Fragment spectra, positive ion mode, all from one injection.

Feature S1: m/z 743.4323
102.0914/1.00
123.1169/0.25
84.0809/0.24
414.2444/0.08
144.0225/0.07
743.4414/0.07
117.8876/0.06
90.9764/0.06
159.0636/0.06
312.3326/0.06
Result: Small ions: 123.1169 C9H15+, 84.0809 C5H10N+. Often a marker: 84.0809 (lysine or pipecolate immonium); isomers are possible. It comes off at 2.2 min.

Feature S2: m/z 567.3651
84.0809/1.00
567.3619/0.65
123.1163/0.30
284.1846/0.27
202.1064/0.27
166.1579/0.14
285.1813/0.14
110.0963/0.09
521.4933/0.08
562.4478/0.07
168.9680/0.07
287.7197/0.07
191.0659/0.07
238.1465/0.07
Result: Small ions: 123.1163 C9H15+, 110.0963 C7H12N+, 84.0809 C5H10N+. Often a marker: 84.0809 (lysine or pipecolate immonium); isomers are possible. It comes off at 2.4 min.

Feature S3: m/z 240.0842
172.0969/1.00 <C8H14NO3+ (CHNaO2 lost)>
87.0441/0.79 <C4H7O2+ (C5H8NNaO3 lost)>
158.0813/0.28 <C7H12NO3+ (C2H3NaO2 lost)>
240.0842/0.17 <C9H15NNaO5+ precursor>
173.1002/0.12
105.0336/0.10 <C7H5O+ (C2H10NNaO4 lost)>
163.0755/0.06
86.0602/0.05 <C4H8NO+ (C5H7NaO4 lost)>
73.0287/0.05 <C3H5O2+ (C6H10NNaO3 lost)>
59.0496/0.04
89.0597/0.03
Result: Likely formula C9H15NO5 ([M+Na]+, ion C9H15NNaO5+). Another ion of the same compound would help confirm this. Confidence 0.76. It comes off at 3.8 min.

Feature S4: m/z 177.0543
149.0234/1.00 <C8H5O3+ (C2H4 lost)>
150.0549/0.34
119.0491/0.19 <C8H7O+ (C2H2O2 lost)>
150.0272/0.12
58.0656/0.07
116.0704/0.05
91.0543/0.05 <C7H7+ (C3H2O3 lost)>
122.0600/0.05
88.0216/0.04
Result: Ion formula probably C10H9O3+. Confidence 0.69. It comes off at 3.3 min.
Possible structures for C10H10O4 [M+H-H2O]+ (probability): Monoethyl phthalate, CCOC(=O)c1ccccc1C(=O)O, p=0.15; other, p=0.85

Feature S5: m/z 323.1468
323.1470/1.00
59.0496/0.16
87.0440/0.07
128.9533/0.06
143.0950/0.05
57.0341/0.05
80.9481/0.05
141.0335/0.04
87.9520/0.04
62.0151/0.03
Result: Small ions: 87.0440 C4H7O2+, 59.0496 C3H7O+, 57.0341 C3H5O+. It comes off at 3.5 min.

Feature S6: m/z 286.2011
72.0811/1.00 <C4H10N+>
286.2009/0.92 <C15H28NO4+ precursor>
123.1167/0.26 <C9H15+ (C6H13NO4 lost)>
156.0118/0.09
81.0701/0.08 <C6H9+>
71.0860/0.04 <C5H11+>
221.7789/0.04
65.8896/0.03
Result: Ion formula probably C15H28NO4+. Confidence 0.81. It comes off at 1.7 min.

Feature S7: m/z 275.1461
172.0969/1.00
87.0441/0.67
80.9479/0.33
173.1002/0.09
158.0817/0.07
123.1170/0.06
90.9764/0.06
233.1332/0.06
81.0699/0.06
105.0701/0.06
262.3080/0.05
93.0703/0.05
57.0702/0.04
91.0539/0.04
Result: Small ions: 123.1170 C9H15+, 105.0701 C8H9+, 81.0699 C6H9+. It comes off at 2.6 min.

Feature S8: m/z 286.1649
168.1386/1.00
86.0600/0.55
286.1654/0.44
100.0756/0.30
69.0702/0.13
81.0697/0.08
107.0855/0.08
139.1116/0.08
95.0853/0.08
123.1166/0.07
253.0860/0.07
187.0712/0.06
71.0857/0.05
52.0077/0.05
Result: Tentative formulas, best first: C14H24NO5+ (score 0.80, explains 82%). Top candidate: [M+H]+ of C14H23NO5. If C14H24NO5+: fragments: 168.1386 C10H18NO+, 139.1116 C9H15O+, 123.1166 C9H15+, 107.0855 C8H11+, 100.0756 C5H10NO+, 95.0853 C7H11+, 86.0600 C4H8NO+, 81.0697 C6H9+, 71.0857 C5H11+, 69.0702 C5H9+. It comes off at 1.5 min.

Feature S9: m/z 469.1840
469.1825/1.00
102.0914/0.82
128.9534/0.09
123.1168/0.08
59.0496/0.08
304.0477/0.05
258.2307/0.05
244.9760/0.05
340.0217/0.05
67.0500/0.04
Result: The ion is C24H30NaO8+. Another ion of the same compound would help confirm this. It comes off at 3.3 min.

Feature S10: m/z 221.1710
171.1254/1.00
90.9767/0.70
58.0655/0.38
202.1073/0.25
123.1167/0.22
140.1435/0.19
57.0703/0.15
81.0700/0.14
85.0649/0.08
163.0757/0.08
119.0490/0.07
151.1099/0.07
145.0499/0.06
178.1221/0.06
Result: No annotation. It comes off at 1.3 min.

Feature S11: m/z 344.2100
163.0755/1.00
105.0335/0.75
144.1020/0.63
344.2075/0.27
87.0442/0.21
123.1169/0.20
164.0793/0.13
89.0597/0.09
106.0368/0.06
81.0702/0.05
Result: Small ions: 123.1169 C9H15+, 89.0597 C4H9O2+, 87.0442 C4H7O2+, 81.0702 C6H9+. It comes off at 1.5 min.

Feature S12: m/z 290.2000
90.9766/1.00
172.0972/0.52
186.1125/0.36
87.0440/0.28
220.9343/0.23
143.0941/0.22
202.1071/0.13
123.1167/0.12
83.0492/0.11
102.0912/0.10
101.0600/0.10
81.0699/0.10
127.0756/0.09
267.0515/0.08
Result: Small ions: 123.1167 C9H15+, 87.0440 C4H7O2+, 81.0699 C6H9+. It comes off at 2.2 min.

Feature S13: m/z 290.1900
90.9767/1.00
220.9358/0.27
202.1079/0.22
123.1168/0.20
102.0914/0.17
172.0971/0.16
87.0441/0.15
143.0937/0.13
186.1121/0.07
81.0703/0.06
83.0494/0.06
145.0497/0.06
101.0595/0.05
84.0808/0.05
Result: Small ions: 123.1168 C9H15+, 87.0441 C4H7O2+, 81.0703 C6H9+. It comes off at 3.0 min.

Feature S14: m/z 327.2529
327.2527/1.00 <C19H35O4+ precursor>
95.0163/0.04
95.0859/0.04 <C7H11+>
98.9845/0.03
69.0705/0.03 <C5H9+>
121.1017/0.03 <C9H13+>
57.0705/0.02 <C4H9+>
293.2507/0.02
99.0443/0.02 <C5H7O2+>
109.1012/0.02 <C8H13+>
81.0704/0.02 <C6H9+>
59.0498/0.02 <C3H7O+>
175.7863/0.02
50.0249/0.01
Result: Ion formula probably C19H35O4+. This scan alone may not settle the call. Confidence 0.75. It comes off at 4.4 min.
Possible structures for C19H36O5 [M+H-H2O]+ (probability): bempedoic acid, CC(C)(CCCCCC(O)CCCCCC(C)(C)C(=O)O)C(=O)O, p=0.18; other, p=0.82

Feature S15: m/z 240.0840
172.0969/1.00 <C8H14NO3+ (CHNaO2 lost)>
87.0442/0.79 <C4H7O2+ (C5H8NNaO3 lost)>
105.0335/0.34 <C7H5O+ (C2H10NNaO4 lost)>
163.0756/0.31
158.0812/0.27 <C7H12NO3+ (C2H3NaO2 lost)>
59.0496/0.21 <C3H7O+ (C6H8NNaO4 lost)>
240.0847/0.16 <C9H15NNaO5+ precursor>
99.0440/0.08 <C5H7O2+ (C4H8NNaO3 lost)>
173.1001/0.08
95.0491/0.07 <C6H7O+ (C3H8NNaO4 lost)>
95.0854/0.04 <C7H11+ (C2H4NNaO5 lost)>
89.0597/0.04 <C4H9O2+ (C5H6NNaO3 lost)>
81.0699/0.04 <C6H9+ (C3H6NNaO5 lost)>
86.0601/0.04
Result: Likely formula C9H15NO5 ([M+Na]+, ion C9H15NNaO5+). Another ion of the same compound would help confirm this. Confidence 0.77. It comes off at 2.4 min.

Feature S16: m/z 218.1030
158.0811/1.00 <C7H12NO3+ (C2H4O2 lost)>
87.0441/0.86 <C4H7O2+ (C5H9NO3 lost)>
73.0287/0.57 <C3H5O2+ (C6H11NO3 lost)>
86.0602/0.17 <C4H8NO+ (C5H8O4 lost)>
172.0972/0.17 <C8H14NO3+ (CH2O2 lost)>
80.9480/0.17
183.1012/0.07
194.9432/0.07
82.9452/0.06
90.9767/0.06
105.0333/0.06 <C7H5O+ (C2H11NO4 lost)>
83.0854/0.05 <C6H11+ (C3H5NO5 lost)>
159.0837/0.05
155.0705/0.05 <C8H11O3+ (CH5NO2 lost)>
Result: Likely formula C9H15NO5 ([M+H]+, ion C9H16NO5+). Confidence 0.80. It comes off at 1.9 min.

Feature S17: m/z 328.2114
102.0913/1.00 <C5H12NO+>
328.2130/0.39 <C17H30NO5+ precursor>
123.1168/0.34 <C9H15+>
81.0699/0.13 <C6H9+>
193.1383/0.06
202.1070/0.05 <C9H16NO4+ (C8H14O lost)>
207.1546/0.05
99.0442/0.05 <C5H7O2+>
187.1086/0.04
95.0857/0.04
62.0605/0.04
220.1633/0.03
130.1231/0.03
Result: Ion formula probably C17H30NO5+. Another ion of the same compound would help confirm this. Confidence 0.52. It comes off at 2.0 min.

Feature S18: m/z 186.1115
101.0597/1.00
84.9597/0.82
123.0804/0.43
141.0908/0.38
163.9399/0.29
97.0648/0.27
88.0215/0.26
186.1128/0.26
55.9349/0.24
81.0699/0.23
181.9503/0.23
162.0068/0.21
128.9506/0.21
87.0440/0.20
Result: Ion formula probably C9H16NO3+. This spectrum alone may not be enough to confirm it. It comes off at 2.1 min.

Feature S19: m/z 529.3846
102.0914/1.00 <C5H12NO+>
146.1179/0.45 <C7H16NO2+>
529.3827/0.45 <C28H53N2O7+ precursor>
207.2100/0.06 <C15H27+>
182.0949/0.06
307.1509/0.06 <C12H23N2O7+>
72.9851/0.05
89.0670/0.05
51.9683/0.04
Result: Ion formula probably C28H53N2O7+. Confidence 0.52. It comes off at 1.6 min.
Possible structures for C28H52N2O7 [M+H]+ (probability): CCC1OC(=O)C(C)C(=O)C(C)C(C)C(C)(OC)CC(C)C(=NCOCCN(C)C)C(C)C(O)C1(C)O, p=0.14; other, p=0.86

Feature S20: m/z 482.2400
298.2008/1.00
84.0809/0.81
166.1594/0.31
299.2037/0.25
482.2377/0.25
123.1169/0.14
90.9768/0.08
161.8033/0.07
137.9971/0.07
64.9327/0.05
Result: Small ions: 166.1594 C11H20N+, 123.1169 C9H15+, 84.0809 C5H10N+. Often a marker: 84.0809 (lysine or pipecolate immonium); isomers are possible. It comes off at 2.0 min.

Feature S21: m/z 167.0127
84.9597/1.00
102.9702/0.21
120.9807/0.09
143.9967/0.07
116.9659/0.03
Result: Likely inorganic or metal-containing ion. Confidence 0.80. It comes off at 1.8 min.

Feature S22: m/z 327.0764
247.1188/1.00 <C12H15N4O2+ (SO3 lost)>
134.0476/0.24 <C7H6N2O+•>
248.1221/0.14
149.0713/0.07 <C8H9N2O+ (C4H6N2O4S lost)>
147.8659/0.03
131.1344/0.03
Result: Ion formula probably C12H15N4O5S+. Confidence 0.68. It comes off at 1.4 min.

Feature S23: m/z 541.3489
202.1075/1.00 <C9H16NO4+>
541.3464/0.73 <C28H49N2O8+ precursor>
140.1429/0.57 <C9H18N+>
58.0656/0.53 <C3H8N+>
123.1168/0.16 <C9H15+>
145.0494/0.12 <C6H9O4+>
341.2462/0.11
156.9851/0.08
231.2744/0.08
520.3560/0.07
Result: Likely formula C28H48N2O8 ([M+H]+, ion C28H49N2O8+). Confidence 0.90. It comes off at 1.7 min.
Possible structures for C28H48N2O8 [M+H]+ (probability): CC1(C)CC(OC(=O)CCC(=O)OCCOC(=O)CCC(=O)OC2CC(C)(C)NC(C)(C)C2)CC(C)(C)N1 (in silico), p=0.16; other, p=0.84

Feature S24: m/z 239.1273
105.0335/1.00 <C7H5O+ (C6H14O3 lost)>
163.0753/0.91 <C10H11O2+ (C3H8O2 lost)>
59.0496/0.63 <C3H7O+ (C10H12O3 lost)>
89.0598/0.22 <C4H9O2+ (C9H10O2 lost)>
172.0971/0.22
87.0442/0.17 <C4H7O2+ (C9H12O2 lost)>
164.0789/0.17
239.1264/0.17 <C13H19O4+ precursor>
133.0857/0.08 <C6H13O3+ (C7H6O lost)>
95.0855/0.08 <C7H11+ (C6H8O4 lost)>
57.0705/0.07 <C4H9+ (C9H10O4 lost)>
106.0371/0.07
195.1225/0.06
109.0649/0.06 <C7H9O+ (C6H10O3 lost)>
Result: Likely formula C13H18O4 ([M+H]+, ion C13H19O4+). Class: Benzene and substituted derivatives. Confidence 0.85. It comes off at 0.6 min.

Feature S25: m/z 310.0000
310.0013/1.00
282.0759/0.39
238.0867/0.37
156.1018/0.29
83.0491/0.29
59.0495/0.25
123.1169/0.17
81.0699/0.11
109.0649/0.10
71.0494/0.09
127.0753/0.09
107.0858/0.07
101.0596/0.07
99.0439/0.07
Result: Ion formula probably C10H10ClN3NaO3S+. Another ion of the same compound would help confirm this. It comes off at 2.1 min.

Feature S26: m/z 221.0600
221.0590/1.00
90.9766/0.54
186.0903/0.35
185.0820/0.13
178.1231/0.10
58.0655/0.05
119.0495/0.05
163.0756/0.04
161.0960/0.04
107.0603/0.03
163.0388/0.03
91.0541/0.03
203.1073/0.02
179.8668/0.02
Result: Ion formula probably C10H10ClN4+. This scan alone may not settle the call. It comes off at 0.6 min.

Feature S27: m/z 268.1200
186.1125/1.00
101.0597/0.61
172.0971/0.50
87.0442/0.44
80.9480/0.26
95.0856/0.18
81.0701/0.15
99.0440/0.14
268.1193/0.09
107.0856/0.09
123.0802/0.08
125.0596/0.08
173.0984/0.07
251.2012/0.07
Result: Small ions: 107.0856 C8H11+, 95.0856 C7H11+, 87.0442 C4H7O2+, 81.0701 C6H9+. Tentative formulas, best first: C10H22NO5S+ (score 0.23, explains 84%). It comes off at 3.5 min.

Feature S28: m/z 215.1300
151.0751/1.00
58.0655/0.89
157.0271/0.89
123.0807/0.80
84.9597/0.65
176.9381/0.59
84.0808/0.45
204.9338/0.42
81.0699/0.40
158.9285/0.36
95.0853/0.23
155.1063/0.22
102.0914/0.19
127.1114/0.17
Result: Small ions: 95.0853 C7H11+, 84.0808 C5H10N+, 81.0699 C6H9+, 58.0655 C3H8N+. Often a marker: 84.0808 (lysine or pipecolate immonium); isomers are possible. It comes off at 2.2 min.

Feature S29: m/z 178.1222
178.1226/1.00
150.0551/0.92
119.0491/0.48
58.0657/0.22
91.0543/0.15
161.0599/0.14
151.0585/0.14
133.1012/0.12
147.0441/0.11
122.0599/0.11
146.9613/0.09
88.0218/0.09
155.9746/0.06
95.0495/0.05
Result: Likely formula C11H15NO ([M+H]+, ion C11H16NO+). It comes off at 2.5 min.

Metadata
Mass spectrometer: Q Exactive
Study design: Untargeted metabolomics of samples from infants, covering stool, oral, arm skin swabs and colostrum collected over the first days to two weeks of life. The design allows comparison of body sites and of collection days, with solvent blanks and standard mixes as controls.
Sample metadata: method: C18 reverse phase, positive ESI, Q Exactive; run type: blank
Tags: SEED, untargeted metabolomics, fecal
